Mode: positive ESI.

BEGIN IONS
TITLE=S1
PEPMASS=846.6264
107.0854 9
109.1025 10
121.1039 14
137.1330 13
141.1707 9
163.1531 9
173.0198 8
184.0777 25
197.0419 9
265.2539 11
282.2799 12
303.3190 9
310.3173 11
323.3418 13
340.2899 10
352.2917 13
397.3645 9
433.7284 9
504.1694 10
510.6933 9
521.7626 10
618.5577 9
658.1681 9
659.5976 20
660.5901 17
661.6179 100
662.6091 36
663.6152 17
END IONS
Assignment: Composition C46H89NO10P+; not identified further. This scan alone may not settle the call. tR 595 s.

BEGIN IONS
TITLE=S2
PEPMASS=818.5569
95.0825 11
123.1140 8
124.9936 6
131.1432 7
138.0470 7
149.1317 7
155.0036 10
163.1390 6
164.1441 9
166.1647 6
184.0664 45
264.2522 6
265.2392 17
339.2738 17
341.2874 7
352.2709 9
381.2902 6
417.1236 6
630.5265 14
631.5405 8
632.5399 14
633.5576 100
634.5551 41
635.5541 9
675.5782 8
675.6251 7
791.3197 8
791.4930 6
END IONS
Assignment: Small ions: 164.1441 C11H18N+, 131.1432 C8H19O+. tR 738 s.

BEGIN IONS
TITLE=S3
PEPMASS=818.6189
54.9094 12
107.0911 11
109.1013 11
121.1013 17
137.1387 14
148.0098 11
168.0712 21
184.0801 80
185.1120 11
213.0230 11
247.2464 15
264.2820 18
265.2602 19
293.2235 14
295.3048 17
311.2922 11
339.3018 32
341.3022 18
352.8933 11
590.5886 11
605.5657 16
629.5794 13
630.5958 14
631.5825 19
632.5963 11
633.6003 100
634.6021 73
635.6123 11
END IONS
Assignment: Small ions: 121.1013 C9H13+, 109.1013 C8H13+. tR 705 s.

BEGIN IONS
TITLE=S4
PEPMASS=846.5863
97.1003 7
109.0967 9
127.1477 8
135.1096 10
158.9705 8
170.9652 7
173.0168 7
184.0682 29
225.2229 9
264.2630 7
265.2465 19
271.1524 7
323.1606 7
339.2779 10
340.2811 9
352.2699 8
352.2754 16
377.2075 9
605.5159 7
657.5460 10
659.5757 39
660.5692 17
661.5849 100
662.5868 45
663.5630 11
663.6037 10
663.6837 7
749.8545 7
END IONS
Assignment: Small ions: 127.1477 C9H19+, 97.1003 C7H13+. tR 660 s.

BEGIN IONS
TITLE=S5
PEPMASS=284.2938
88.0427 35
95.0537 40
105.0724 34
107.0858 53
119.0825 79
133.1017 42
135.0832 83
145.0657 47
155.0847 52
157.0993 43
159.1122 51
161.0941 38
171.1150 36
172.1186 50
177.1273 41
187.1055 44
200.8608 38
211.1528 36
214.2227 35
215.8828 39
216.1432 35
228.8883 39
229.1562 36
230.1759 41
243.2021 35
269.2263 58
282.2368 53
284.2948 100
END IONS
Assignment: Best ion formula, uncertain: C18H38NO+. Much of the strong signal is not assigned to this ion. tR 774 s.

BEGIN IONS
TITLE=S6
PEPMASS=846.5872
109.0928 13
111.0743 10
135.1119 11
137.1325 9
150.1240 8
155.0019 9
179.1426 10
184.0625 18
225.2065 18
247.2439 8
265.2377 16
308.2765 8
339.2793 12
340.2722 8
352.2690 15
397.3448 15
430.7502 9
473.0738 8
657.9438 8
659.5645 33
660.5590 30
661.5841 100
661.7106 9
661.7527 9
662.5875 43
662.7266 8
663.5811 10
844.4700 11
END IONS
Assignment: Small ions: 137.1325 C10H17+, 135.1119 C5H15N2O2+. tR 754 s.

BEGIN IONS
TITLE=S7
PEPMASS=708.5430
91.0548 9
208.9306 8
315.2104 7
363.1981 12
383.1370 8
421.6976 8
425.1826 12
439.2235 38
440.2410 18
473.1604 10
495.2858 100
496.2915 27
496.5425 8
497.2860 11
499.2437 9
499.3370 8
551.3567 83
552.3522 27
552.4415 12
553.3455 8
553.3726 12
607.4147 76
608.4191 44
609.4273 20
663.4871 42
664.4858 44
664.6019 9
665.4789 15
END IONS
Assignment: Neutral losses: C2H7N to 663.4871. Small ions: 91.0548 C7H7+. Candidate ion formulas, none certain: C38H80NO6P2+ (score 0.16, explains 84%). tR 835 s.

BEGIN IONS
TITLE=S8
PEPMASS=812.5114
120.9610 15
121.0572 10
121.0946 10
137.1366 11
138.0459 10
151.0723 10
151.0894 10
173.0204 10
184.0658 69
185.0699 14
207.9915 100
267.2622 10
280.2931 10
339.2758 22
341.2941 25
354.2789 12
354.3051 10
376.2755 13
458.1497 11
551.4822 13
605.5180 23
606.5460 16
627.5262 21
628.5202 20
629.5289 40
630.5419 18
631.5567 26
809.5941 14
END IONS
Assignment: A weak lead: PE 40:7, C45H76NO8P, [M+Na]+. This ion alone may not settle the call. Estimated probability 0.53. tR 738 s.
Peak assignments: m/z 354.2789 C24H36NO+; m/z 151.0723 C7H12NaO2+

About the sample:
Instrument: maXis
Run type: blank
Method: aqueous extract, maXis
Dataset: Human dataset
Keywords: Human, Gastrointestinal tract
Repository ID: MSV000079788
